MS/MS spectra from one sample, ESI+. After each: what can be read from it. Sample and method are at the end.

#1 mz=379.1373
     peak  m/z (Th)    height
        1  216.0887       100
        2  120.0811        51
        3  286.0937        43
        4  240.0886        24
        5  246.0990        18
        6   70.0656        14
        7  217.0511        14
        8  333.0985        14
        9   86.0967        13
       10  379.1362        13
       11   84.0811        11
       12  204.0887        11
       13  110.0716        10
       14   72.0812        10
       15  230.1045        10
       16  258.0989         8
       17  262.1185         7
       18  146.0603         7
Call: Likely formula C15H18N6O6 ([M+H]+, ion C15H19N6O6+). (p = 0.86). RT = 7.9 min.
Annotated peaks: 379.1362 = precursor | 286.0937 = C13H12N5O3+ loss of C2H7NO3 | 262.1185 = C13H16N3O3+ loss of C2H3N3O3 | 246.0990 = C11H12N5O2+ loss of C4H7NO4 | 240.0886 = C12H10N5O+ loss of C3H9NO5 | 230.1045 = C11H12N5O+ loss of C4H7NO5 | 216.0887 = C10H10N5O+ loss of C5H9NO5 | 204.0887 = C9H10N5O+ loss of C6H9NO5 | 146.0603 = C9H8NO+ | 120.0811 = C8H10N+ | 110.0716 = C5H8N3+ | 86.0967 = C5H12N+ | 84.0811 = C5H10N+ | 72.0812 = C4H10N+ | 70.0656 = C4H8N+
Ranked candidates for C15H18N6O6 [M+H]+: COC(=O)NC(C(=O)O)C(O)Cc1c(C)nc2n(C)c3nc[nH]c3c(=O)n12 (in silico) 22% | none of these 78%

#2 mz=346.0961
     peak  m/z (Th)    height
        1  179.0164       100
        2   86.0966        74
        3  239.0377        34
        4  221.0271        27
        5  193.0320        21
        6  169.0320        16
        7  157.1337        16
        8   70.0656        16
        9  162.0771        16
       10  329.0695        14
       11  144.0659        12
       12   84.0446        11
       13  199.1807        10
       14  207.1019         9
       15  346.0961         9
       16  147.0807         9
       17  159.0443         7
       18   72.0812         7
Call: Losses from the precursor: NH3 to 329.0695. Tentative formulas, best first: C14H20NO7S+, score 0.54. Assuming C14H20NO7S+: peaks explained: 329.0695 C14H17O7S+, 239.0377 C11H11O4S+, 221.0271 C11H9O3S+, 207.1019 C12H15O3+, 193.0320 C10H9O2S+, 179.0164 C9H7O2S+, 169.0320 C8H9O2S+, 162.0771 C6H12NO4+, 159.0443 C10H7O2+, 147.0807 C10H11O+, 144.0659 C6H10NO3+, 86.0966 C5H12N+, 84.0446 C4H6NO+, 72.0812 C4H10N+, 70.0656 C4H8N+. RT = 7.6 min

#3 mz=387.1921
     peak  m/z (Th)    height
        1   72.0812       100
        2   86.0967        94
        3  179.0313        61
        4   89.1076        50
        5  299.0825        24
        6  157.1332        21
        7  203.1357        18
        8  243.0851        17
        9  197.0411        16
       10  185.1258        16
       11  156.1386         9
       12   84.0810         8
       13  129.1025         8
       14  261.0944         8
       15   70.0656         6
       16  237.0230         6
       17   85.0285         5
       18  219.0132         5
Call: Fragments with one fitting formula: 156.1386 C9H18NO+, 129.1025 C6H13N2O+, 89.1076 C4H13N2+, 86.0967 C5H12N+, 84.0810 C5H10N+, 72.0812 C4H10N+, 70.0656 C4H8N+. Commonly read as 86.0967 (leucine or isoleucine immonium), though other structures fit. RT = 8.0 min

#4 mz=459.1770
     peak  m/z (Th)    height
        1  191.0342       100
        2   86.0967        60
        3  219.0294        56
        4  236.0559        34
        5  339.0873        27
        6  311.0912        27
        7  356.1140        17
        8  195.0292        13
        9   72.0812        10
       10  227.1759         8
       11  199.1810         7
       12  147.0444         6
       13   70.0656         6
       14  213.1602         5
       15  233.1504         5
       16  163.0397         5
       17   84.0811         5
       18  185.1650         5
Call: Tentative formulas, best first: C23H27N2O8+, score 0.55. The first would be C23H26N2O8 as [M+H]+. Assuming C23H27N2O8+: fragments: 356.1140 C19H18NO6+, 339.0873 C19H15O6+, 311.0912 C18H15O5+, 236.0559 C11H10NO5+, 219.0294 C11H7O5+, 213.1602 C11H21N2O2+, 195.0292 C9H7O5+, 191.0342 C10H7O4+, 163.0397 C9H7O3+, 147.0444 C9H7O2+, 86.0967 C5H12N+, 84.0811 C5H10N+, 72.0812 C4H10N+, 70.0656 C4H8N+. RT = 8.2 min

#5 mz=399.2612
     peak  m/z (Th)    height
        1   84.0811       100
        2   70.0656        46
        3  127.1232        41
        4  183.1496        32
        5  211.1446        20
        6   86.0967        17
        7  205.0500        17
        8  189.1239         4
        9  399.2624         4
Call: Likely formula C19H34N4O5 ([M+H]+, ion C19H35N4O5+). A better scan would help confirm this. (p = 0.87). RT = 7.9 min.
Annotated peaks: 399.2624 = precursor | 211.1446 = C11H19N2O2+ loss of C8H16N2O3 | 205.0500 = C11H9O4+ loss of C8H26N4O | 189.1239 = C8H17N2O3+ | 183.1496 = C10H19N2O+ | 127.1232 = C7H15N2+ | 86.0967 = C5H12N+ | 84.0811 = C5H10N+ | 70.0656 = C4H8N+
Ranked candidates for C19H34N4O5 [M+H]+: CCC(C)C(NC(=O)C1CCCN1C(=O)C(NC(=O)C(C)N)C(C)C)C(=O)O 14% | CC(C)CC(NC(=O)C1CCCN1C(=O)C(NC(=O)C(C)N)C(C)C)C(=O)O (in silico) 3% | none of these 83%

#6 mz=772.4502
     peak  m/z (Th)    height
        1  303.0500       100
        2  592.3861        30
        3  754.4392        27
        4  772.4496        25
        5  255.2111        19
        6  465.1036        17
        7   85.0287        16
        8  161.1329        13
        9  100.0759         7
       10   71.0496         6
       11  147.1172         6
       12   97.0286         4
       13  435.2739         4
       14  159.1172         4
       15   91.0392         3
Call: Best ion formula, uncertain: C39H66NO14+. A better scan would help confirm this. (p = 0.72). RT = 7.9 min.
Annotated peaks: 772.4496 = precursor | 754.4392 = C39H64NO13+ loss of H2O | 592.3861 = C33H54NO8+ loss of C6H12O6 | 303.0500 = C15H11O7+ | 255.2111 = C19H27+ | 161.1329 = C12H17+ | 147.1172 = C11H15+ | 100.0759 = C5H10NO+ | 97.0286 = C5H5O2+ | 85.0287 = C4H5O2+ | 71.0496 = C4H7O+

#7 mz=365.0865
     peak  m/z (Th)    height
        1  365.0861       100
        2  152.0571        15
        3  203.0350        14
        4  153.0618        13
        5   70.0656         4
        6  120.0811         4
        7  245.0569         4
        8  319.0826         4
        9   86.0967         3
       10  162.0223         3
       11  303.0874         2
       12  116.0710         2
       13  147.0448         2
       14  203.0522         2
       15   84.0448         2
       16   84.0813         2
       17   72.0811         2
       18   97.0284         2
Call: Fragments with one fitting formula: 120.0811 C8H10N+, 116.0710 C5H10NO2+, 97.0284 C5H5O2+, 86.0967 C5H12N+, 84.0813 C5H10N+, 84.0448 C4H6NO+, 72.0811 C4H10N+, 70.0656 C4H8N+. Commonly read as 120.0811 (phenylalanine immonium), 86.0967 (leucine or isoleucine immonium), 70.0656 (proline immonium), though other structures fit. RT = 7.9 min

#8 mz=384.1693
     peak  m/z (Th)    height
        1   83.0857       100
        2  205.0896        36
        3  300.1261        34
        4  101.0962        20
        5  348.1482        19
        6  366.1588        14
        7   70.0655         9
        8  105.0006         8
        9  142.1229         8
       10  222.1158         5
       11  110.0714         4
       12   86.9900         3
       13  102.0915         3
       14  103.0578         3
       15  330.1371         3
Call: Likely formula C15H29NO8S ([M+H]+, ion C15H30NO8S+). A better scan would help confirm this. (p = 0.82). RT = 7.8 min.
Annotated peaks: 366.1588 = C15H28NO7S+ loss of H2O | 348.1482 = C15H26NO6S+ loss of 2 H2O | 300.1261 = C14H22NO4S+ loss of CH8O4 | 222.1158 = C9H20NO3S+ loss of C6H10O5 | 205.0896 = C9H17O3S+ loss of C6H13NO5 | 142.1229 = C8H16NO+ | 105.0006 = C3H5O2S+ | 101.0962 = C6H13O+ | 83.0857 = C6H11+ | 70.0655 = C4H8N+
Ranked candidates for C15H29NO8S [M+H]+: NC(CSCCCCCCOC1OC(CO)C(O)C(O)C1O)C(=O)O (in silico) 14% | none of these 86%

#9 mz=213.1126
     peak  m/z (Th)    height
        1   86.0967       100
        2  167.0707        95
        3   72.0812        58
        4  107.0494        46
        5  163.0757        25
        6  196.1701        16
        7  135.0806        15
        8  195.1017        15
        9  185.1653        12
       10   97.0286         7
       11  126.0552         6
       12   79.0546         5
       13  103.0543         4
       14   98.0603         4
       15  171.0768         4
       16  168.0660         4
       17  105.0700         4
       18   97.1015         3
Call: Losses from the precursor: H2O to 195.1017, C2H6O to 167.0707. Fragments with one fitting formula: 135.0806 C9H11O+, 107.0494 C7H7O+, 97.0286 C5H5O2+, 72.0812 C4H10N+. RT = 8.2 min

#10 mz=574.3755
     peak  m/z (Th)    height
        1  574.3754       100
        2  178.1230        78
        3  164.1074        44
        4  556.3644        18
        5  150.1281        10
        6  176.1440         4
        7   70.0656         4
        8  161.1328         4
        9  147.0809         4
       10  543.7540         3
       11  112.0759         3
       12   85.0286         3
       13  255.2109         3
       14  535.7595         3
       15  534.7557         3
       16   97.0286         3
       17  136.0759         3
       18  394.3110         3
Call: Likely formula C33H51NO7 ([M+H]+, ion C33H52NO7+). Class: Steroids and steroid derivatives. A better scan would help confirm this. (p = 0.71). RT = 8.3 min.
Annotated peaks: 574.3754 = precursor | 556.3644 = C33H50NO6+ loss of H2O | 178.1230 = C11H16NO+ | 176.1440 = C12H18N+ | 164.1074 = C10H14NO+ | 161.1328 = C12H17+ | 150.1281 = C10H16N+ | 147.0809 = C10H11O+ | 112.0759 = C6H10NO+ | 85.0286 = C4H5O2+ | 70.0656 = C4H8N+

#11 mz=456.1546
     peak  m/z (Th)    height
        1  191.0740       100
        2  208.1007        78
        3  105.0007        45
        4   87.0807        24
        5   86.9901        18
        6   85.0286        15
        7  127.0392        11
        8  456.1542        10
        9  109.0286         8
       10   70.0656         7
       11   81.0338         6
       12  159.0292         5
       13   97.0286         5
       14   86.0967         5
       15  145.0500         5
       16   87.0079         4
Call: Fragments with one fitting formula: 159.0292 C6H7O5+, 127.0392 C6H7O3+, 109.0286 C6H5O2+, 87.0807 C5H11O+, 85.0286 C4H5O2+, 81.0338 C5H5O+, 70.0656 C4H8N+. Tentative formulas, best first: C17H30NO11S+, score 0.32. RT = 8.0 min

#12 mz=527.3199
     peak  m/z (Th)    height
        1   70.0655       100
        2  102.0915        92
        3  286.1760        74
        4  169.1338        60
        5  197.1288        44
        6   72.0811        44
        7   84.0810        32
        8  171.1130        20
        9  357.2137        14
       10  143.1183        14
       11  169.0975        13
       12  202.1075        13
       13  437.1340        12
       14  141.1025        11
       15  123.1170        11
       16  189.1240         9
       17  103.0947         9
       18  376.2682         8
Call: Likely formula C24H42N6O7 ([M+H]+, ion C24H43N6O7+). Class: Polypeptides. (p = 0.88). RT = 7.6 min.
Annotated peaks: 357.2137 = C16H29N4O5+ loss of C8H14N2O2 | 286.1760 = C13H24N3O4+ | 202.1075 = C9H16NO4+ | 197.1288 = C10H17N2O2+ | 189.1240 = C8H17N2O3+ | 171.1130 = C8H15N2O2+ | 169.1338 = C9H17N2O+ | 169.0975 = C8H13N2O2+ | 143.1183 = C7H15N2O+ | 141.1025 = C7H13N2O+ | 123.1170 = C9H15+ | 102.0915 = C5H12NO+ | 84.0810 = C5H10N+ | 72.0811 = C4H10N+ | 70.0655 = C4H8N+

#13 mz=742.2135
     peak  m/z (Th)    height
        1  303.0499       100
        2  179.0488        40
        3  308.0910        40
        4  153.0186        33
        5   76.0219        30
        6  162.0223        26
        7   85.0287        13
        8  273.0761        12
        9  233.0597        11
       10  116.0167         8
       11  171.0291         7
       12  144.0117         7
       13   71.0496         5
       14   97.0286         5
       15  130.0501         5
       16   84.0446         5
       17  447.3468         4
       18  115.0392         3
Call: Fragments with one fitting formula: 130.0501 C5H8NO3+, 97.0286 C5H5O2+, 85.0287 C4H5O2+, 71.0496 C4H7O+. RT = 8.4 min

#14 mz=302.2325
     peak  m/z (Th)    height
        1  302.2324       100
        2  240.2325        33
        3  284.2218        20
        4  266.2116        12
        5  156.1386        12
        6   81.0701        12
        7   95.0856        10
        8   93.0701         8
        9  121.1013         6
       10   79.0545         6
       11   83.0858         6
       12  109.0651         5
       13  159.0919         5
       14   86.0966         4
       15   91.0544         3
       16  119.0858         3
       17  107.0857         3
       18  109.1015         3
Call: Best ion formula, uncertain: C16H32NO4+. A better scan would help confirm this. (p = 0.85). RT = 8.1 min.
Annotated peaks: 302.2324 = precursor | 284.2218 = C16H30NO3+ loss of H2O | 266.2116 = C16H28NO2+ loss of 2 H2O | 240.2325 = C15H30NO+ loss of CH2O3 | 156.1386 = C9H18NO+ loss of C7H14O3 | 121.1013 = C9H13+ loss of C7H19NO4 | 119.0858 = C9H11+ loss of C7H21NO4 | 109.1015 = C8H13+ loss of C8H19NO4 | 109.0651 = C7H9O+ loss of C9H23NO3 | 107.0857 = C8H11+ loss of C8H21NO4 | 95.0856 = C7H11+ | 93.0701 = C7H9+ | 91.0544 = C7H7+ | 86.0966 = C5H12N+ | 83.0858 = C6H11+ | 81.0701 = C6H9+ | 79.0545 = C6H7+

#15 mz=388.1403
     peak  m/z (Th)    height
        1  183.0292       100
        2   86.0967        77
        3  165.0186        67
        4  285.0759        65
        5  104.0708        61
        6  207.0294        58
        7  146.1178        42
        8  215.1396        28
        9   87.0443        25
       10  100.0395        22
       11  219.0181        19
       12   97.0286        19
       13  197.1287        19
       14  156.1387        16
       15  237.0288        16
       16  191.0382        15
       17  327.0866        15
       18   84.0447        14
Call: Fragments with one fitting formula: 156.1387 C9H18NO+, 146.1178 C7H16NO2+, 104.0708 C4H10NO2+, 100.0395 C4H6NO2+, 97.0286 C5H5O2+, 87.0443 C4H7O2+, 86.0967 C5H12N+, 84.0447 C4H6NO+. Commonly read as 86.0967 (leucine or isoleucine immonium), though other structures fit. RT = 8.4 min

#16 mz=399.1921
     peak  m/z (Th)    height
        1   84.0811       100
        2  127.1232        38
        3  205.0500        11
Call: Likely formula C22H26N2O5 ([M+H]+, ion C22H27N2O5+). (p = 0.80). RT = 8.1 min.
Annotated peaks: 205.0500 = C11H9O4+ loss of C11H18N2O | 127.1232 = C7H15N2+ | 84.0811 = C5H10N+
Ranked candidates for C22H26N2O5 [M+H]+: CN1CCN(CCOc2cc(O)c3c(c2)OC(c2ccc(O)cc2)CC3=O)CC1 (in silico) 16% | none of these 84%

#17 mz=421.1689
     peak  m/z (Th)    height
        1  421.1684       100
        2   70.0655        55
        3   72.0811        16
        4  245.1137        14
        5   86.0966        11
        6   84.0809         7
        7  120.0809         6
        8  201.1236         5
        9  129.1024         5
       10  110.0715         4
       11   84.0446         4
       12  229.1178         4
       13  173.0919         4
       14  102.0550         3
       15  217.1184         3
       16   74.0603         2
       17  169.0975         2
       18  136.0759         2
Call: Fragments with one fitting formula: 173.0919 C7H13N2O3+, 129.1024 C6H13N2O+, 120.0809 C8H10N+, 110.0715 C5H8N3+, 102.0550 C4H8NO2+, 86.0966 C5H12N+, 84.0809 C5H10N+, 84.0446 C4H6NO+, 72.0811 C4H10N+, 70.0655 C4H8N+. Commonly read as 86.0966 (leucine or isoleucine immonium), 70.0655 (proline immonium), though other structures fit. Tentative formulas, best first: C14H25N6O9+, score 0.20. RT = 7.7 min

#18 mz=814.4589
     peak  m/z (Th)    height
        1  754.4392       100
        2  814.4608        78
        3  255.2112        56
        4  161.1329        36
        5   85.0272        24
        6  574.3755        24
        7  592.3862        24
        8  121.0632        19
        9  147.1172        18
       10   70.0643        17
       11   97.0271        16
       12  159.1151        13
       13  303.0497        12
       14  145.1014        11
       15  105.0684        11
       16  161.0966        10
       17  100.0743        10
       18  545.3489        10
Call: Likely formula C41H67NO15 ([M+H]+, ion C41H68NO15+). Class: Steroids and steroid derivatives. (p = 0.75). RT = 8.4 min.
Annotated peaks: 814.4608 = precursor | 754.4392 = C39H64NO13+ loss of C2H4O2 | 592.3862 = C33H54NO8+ | 574.3755 = C33H52NO7+ | 545.3489 = C32H49O7+ | 303.0497 = C15H11O7+ | 255.2112 = C19H27+ | 161.1329 = C12H17+ | 161.0966 = C11H13O+ | 147.1172 = C11H15+ | 145.1014 = C11H13+ | 70.0643 = C4H8N+

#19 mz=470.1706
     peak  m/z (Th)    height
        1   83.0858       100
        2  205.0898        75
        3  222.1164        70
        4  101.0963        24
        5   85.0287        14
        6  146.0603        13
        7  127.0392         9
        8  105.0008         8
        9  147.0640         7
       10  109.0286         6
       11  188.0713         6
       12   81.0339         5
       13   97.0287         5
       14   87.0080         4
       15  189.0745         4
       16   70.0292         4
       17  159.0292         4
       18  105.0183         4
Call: Fragments with one fitting formula: 127.0392 C6H7O3+, 109.0286 C6H5O2+, 101.0963 C6H13O+, 85.0287 C4H5O2+, 83.0858 C6H11+. RT = 8.3 min

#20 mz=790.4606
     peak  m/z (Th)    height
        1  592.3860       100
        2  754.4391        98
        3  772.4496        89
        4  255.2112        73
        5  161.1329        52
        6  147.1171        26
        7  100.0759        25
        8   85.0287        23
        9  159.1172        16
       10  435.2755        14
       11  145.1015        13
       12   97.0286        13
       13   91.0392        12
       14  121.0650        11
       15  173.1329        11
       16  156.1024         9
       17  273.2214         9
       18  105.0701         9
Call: Best ion formula, uncertain: C39H68NO15+. (p = 0.59). RT = 8.1 min.
Annotated peaks: 772.4496 = C39H66NO14+ loss of H2O | 754.4391 = C39H64NO13+ loss of 2 H2O | 592.3860 = C33H54NO8+ loss of C6H14O7 | 435.2755 = C25H39O6+ | 273.2214 = C19H29O+ | 255.2112 = C19H27+ | 173.1329 = C13H17+ | 161.1329 = C12H17+ | 159.1172 = C12H15+ | 156.1024 = C8H14NO2+ | 147.1171 = C11H15+ | 145.1015 = C11H13+ | 121.0650 = C8H9O+ | 105.0701 = C8H9+ | 100.0759 = C5H10NO+ | 97.0286 = C5H5O2+ | 91.0392 = C3H7O3+ | 85.0287 = C4H5O2+

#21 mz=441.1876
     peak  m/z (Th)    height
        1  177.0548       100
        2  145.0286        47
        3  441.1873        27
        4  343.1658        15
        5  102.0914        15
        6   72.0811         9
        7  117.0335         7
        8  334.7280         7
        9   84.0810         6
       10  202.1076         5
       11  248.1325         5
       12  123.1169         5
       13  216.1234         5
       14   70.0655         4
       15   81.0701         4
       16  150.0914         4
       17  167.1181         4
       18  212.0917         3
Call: Tentative formulas, best first: C20H29N2O9+, score 0.85. The first would be C20H28N2O9 as [M+H]+. Assuming C20H29N2O9+: assigned ions: 343.1658 C19H23N2O4+, 216.1234 C10H18NO4+, 202.1076 C9H16NO4+, 177.0548 C10H9O3+, 145.0286 C9H5O2+, 123.1169 C9H15+, 117.0335 C8H5O+, 102.0914 C5H12NO+, 84.0810 C5H10N+, 72.0811 C4H10N+, 70.0655 C4H8N+. RT = 7.8 min

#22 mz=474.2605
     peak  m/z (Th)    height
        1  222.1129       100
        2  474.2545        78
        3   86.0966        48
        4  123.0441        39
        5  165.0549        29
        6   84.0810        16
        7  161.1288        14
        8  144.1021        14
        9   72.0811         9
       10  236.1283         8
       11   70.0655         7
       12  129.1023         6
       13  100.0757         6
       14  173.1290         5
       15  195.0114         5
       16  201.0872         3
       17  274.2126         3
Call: Tentative formulas, best first: C25H36N3O6+, score 0.76. The first would be C25H35N3O6 as [M+H]+. Assuming C25H36N3O6+: fragment formulas: 236.1283 C13H18NO3+, 222.1129 C12H16NO3+, 173.1290 C8H17N2O2+, 165.0549 C9H9O3+, 161.1288 C7H17N2O2+, 144.1021 C7H14NO2+, 129.1023 C6H13N2O+, 123.0441 C7H7O2+, 100.0757 C5H10NO+, 86.0966 C5H12N+, 84.0810 C5H10N+, 72.0811 C4H10N+, 70.0655 C4H8N+. RT = 7.8 min

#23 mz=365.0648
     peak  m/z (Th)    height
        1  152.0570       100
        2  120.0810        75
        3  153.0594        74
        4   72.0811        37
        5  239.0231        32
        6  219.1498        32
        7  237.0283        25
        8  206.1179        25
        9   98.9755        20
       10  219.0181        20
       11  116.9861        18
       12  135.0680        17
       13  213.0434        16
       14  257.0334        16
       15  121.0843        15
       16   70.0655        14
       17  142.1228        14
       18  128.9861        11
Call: Likely calcium adduct ion: CaC14H17N2O7+. (p = 0.54). RT = 8.1 min

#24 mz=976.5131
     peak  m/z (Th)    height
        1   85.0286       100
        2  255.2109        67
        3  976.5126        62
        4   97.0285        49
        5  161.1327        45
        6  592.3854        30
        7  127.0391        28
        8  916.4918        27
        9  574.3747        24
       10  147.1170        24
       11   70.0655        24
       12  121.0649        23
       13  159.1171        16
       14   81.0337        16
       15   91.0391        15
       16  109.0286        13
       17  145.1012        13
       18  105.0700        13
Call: Likely formula C47H77NO20 ([M+H]+, ion C47H78NO20+). Class: Steroids and steroid derivatives. (p = 0.89). RT = 8.1 min.
Annotated peaks: 976.5126 = precursor | 916.4918 = C45H74NO18+ loss of C2H4O2 | 592.3854 = C33H54NO8+ | 574.3747 = C33H52NO7+ | 255.2109 = C19H27+ | 161.1327 = C12H17+ | 159.1171 = C12H15+ | 147.1170 = C11H15+ | 145.1012 = C11H13+ | 127.0391 = C6H7O3+ | 121.0649 = C8H9O+ | 109.0286 = C6H5O2+ | 105.0700 = C8H9+ | 97.0285 = C5H5O2+ | 91.0391 = C3H7O3+ | 85.0286 = C4H5O2+ | 81.0337 = C5H5O+ | 70.0655 = C4H8N+

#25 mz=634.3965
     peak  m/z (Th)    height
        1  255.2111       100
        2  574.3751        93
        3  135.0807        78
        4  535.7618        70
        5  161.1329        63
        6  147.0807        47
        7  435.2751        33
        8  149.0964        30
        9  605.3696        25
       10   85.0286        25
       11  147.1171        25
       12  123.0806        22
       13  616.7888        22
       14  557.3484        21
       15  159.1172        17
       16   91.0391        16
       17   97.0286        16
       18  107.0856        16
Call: Best ion formula, uncertain: C35H56NO9+. (p = 0.52). RT = 8.1 min.
Annotated peaks: 605.3696 = C34H53O9+ loss of CH3N | 574.3751 = C33H52NO7+ loss of C2H4O2 | 557.3484 = C33H49O7+ loss of C2H7NO2 | 435.2751 = C25H39O6+ loss of C10H17NO3 | 255.2111 = C19H27+ | 161.1329 = C12H17+ | 159.1172 = C12H15+ | 149.0964 = C10H13O+ | 147.1171 = C11H15+ | 147.0807 = C10H11O+ | 135.0807 = C9H11O+ | 123.0806 = C8H11O+ | 107.0856 = C8H11+ | 97.0286 = C5H5O2+ | 91.0391 = C3H7O3+ | 85.0286 = C4H5O2+

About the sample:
Sample origin: Solanum lycopersicum
Mass spectrometer: Q Exactive
Study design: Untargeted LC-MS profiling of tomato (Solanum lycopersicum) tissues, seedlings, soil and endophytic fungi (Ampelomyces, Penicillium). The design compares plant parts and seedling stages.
Run details: extract: methanol-water (1:1); method: Scherzo column, positive ESI, Q Exactive; material: Core
Title: Tomato Endophyte Positive Mode
